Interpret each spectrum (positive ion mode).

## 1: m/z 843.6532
s [above 30% of base peak] at m/z 86.0966 [C5H12N+],146.9819 [C2H5NaO4P+],660.5902,661.5884.
m [10-30%] at m/z 57.0691 [C4H9+],60.0442 [C2H6NO+],109.1028,131.0490 [C9H7O+],184.0730,321.2758.
w [below 10%] at m/z 74.0581,81.0713,87.1017,91.0554,93.0691 [C7H9+],168.0753,197.0974,224.9394,252.0433,252.1387,307.2629 [C20H35O2+],307.3487,351.2645,518.2635,523.4637,537.0588,541.1250,638.5795,640.6028,658.4078.
Call: C45H93N2NaO8P+; most likely C45H93N2O8P as [M+Na]+. No structure assigned. (p = 0.76). RT = 7.8 min

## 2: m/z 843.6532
s [above 30% of base peak] at m/z 843.6528 [C45H93N2NaO8P+ precursor].
m [10-30%] at m/z 784.5762.
w [below 10%] at m/z 86.0969 [C5H12N+],98.0960 [C6H12N+],184.0758 [C12H10NO+],467.2062,575.1330,660.5912,661.5807,714.5168,749.3365,778.5994,784.5075,784.7764,785.5754 [C41H83N2NaO8P+ loss of C4H10],786.5825,787.5959,788.5149,808.6342,828.4888.
Call: Best ion formula, uncertain: C45H93N2NaO8P+. This scan alone may not settle the call. (p = 0.83). RT = 7.9 min

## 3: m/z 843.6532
s [above 30% of base peak] at m/z 86.0965 [C5H12N+],146.9812 [C2H5NaO4P+],661.5908.
m [10-30%] at m/z 60.0804 [C3H10N+],71.0726,307.2595,660.5889.
w [below 10%] at m/z 55.0179,57.0697 [C4H9+],85.1032,98.0953,105.0676,109.1016,169.0996,175.9175,184.0725,197.1085,277.1857,282.2765,293.2434,317.1068,351.2636,420.0371,444.1863,495.5658,639.5879,661.9196,662.1660,662.5889,741.5569,784.5821,785.5790.
Call: C45H93N2NaO8P+; most likely C45H93N2O8P as [M+Na]+. No structure assigned. (p = 0.76). RT = 7.9 min

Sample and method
Organism or sample type: Tunicata
Instrument: 6545 Q-TOF LC/MS
Study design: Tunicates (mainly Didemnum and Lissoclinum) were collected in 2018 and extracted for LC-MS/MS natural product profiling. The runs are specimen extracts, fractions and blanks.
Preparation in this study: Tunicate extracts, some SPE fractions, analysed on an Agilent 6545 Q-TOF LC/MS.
Material: tunicate
Method: Agilent 6545 Q-TOF LC/MS
Project: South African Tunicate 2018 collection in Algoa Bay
